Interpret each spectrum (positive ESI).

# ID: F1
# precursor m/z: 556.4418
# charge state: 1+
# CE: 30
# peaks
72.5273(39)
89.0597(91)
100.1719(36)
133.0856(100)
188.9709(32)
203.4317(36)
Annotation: Assigned ions: 133.0856 C6H13O3+, 89.0597 C4H9O2+. Best ion formula, uncertain: C28H62NO9+. Class: Organooxygen compounds. (p = 0.67). RT 13.1 min.
Chance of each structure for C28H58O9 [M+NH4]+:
- Octaethylene glycol monododecyl ether, CCCCCCCCCCCCOCCOCCOCCOCCOCCOCCOCCOCCO 41%
- CCCCCCCOCCOCCOCCOCCOCCOCCOCCOCCOCCCCC 3%
- CCCCCCOCCOCCOCCOCCOCCOCCOCCOCCOCCCCCC 3%
- none of these 53%

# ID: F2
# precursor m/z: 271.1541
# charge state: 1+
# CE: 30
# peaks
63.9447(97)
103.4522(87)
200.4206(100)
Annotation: Best ion formula, uncertain: C14H23O5+. This ion alone may not settle the call. Much of the strong signal is not assigned to this ion. The spectrum may be mixed. RT 13.0 min.

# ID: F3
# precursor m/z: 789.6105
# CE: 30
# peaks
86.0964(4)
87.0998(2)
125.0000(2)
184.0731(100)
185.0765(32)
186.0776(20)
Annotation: Best ion formula, uncertain: C43H86N2O8P+. RT 13.1 min.

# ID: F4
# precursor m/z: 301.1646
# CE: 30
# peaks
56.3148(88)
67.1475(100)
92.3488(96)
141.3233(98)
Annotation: Best ion formula, uncertain: C15H25O6+. This ion alone may not settle the call. Much of the strong signal is not assigned to this ion. RT 13.1 min.

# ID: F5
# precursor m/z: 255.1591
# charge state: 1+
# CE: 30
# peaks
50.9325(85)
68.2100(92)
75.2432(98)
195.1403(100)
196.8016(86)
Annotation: Best ion formula, uncertain: C14H23O4+. A better scan would help confirm this. Much of the strong signal is not assigned to this ion. The spectrum may be mixed. RT 13.1 min.

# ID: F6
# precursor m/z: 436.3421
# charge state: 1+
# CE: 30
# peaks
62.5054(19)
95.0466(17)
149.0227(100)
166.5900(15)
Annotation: Ion C26H46NO4+, likely [M+NH4]+ of C26H42O4; structure open. Class: Benzene and substituted derivatives. A better scan would help confirm this. (p = 0.90). RT 13.1 min.

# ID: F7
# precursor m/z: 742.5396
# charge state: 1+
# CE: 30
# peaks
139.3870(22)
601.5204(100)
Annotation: Best ion formula, uncertain: C41H77NO8P+. A better scan would help confirm this. RT 13.1 min.

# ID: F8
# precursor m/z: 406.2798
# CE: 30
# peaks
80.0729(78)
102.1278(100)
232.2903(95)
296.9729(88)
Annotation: Best ion formula, uncertain: C20H40NO7+. A better scan would help confirm this. Much of the strong signal is not assigned to this ion. The spectrum may be mixed. RT 13.0 min.

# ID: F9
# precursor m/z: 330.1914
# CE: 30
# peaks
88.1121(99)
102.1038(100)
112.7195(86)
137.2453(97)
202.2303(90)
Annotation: Best ion formula, uncertain: C16H28NO6+. A better scan would help confirm this. Much of the strong signal is not assigned to this ion. The spectrum may be mixed. RT 13.0 min.

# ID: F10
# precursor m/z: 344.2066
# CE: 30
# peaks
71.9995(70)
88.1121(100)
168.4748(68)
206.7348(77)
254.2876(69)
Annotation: Best ion formula, uncertain: C17H30NO6+. This ion alone may not settle the call. Much of the strong signal is not assigned to this ion. The spectrum may be mixed. RT 13.1 min.

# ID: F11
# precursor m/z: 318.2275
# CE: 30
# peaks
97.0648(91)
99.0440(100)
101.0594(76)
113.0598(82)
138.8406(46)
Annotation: Best ion formula, uncertain: C16H32NO5+. A better scan would help confirm this. (p = 0.87) The spectrum may be mixed. RT 13.1 min.

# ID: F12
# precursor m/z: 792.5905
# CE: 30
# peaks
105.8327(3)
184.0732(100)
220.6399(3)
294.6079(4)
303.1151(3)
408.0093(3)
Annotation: Ion C46H83NO7P+, likely [M+H]+ of C46H82NO7P; structure open. Class: Glycerophospholipids. (p = 0.72). RT 13.0 min.

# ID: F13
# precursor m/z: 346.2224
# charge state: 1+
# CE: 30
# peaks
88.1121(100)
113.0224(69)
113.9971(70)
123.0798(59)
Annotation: Best ion formula, uncertain: C17H32NO6+. (p = 0.52). RT 13.0 min.

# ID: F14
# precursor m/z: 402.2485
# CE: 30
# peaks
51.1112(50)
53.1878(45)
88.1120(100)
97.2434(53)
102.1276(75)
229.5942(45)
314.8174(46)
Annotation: Best ion formula, uncertain: C20H36NO7+. This ion alone may not settle the call. Much of the strong signal is not assigned to this ion. The spectrum may be mixed. RT 13.0 min.

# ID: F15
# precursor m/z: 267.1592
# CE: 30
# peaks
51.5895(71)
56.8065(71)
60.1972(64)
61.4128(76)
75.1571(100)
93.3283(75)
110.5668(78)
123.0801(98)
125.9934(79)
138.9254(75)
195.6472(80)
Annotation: Ion formula C15H23O4+; adduct and structure open. A better scan would help confirm this. Much of the strong signal is not assigned to this ion. RT 13.1 min.

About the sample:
Organism: Caenorhabditis elegans
Mass spectrometer: Thermo Orbitrap ID-X Tribrid
This injection: time: day 1 adult; medium: NGM plates with OP50, 51 mM NaCl; genotype: osm-8(dr170) mutant; material: whole worms (day 1 adults); method: positive mode lipidomics, C18; sample source: C.Elegans tissue
Title: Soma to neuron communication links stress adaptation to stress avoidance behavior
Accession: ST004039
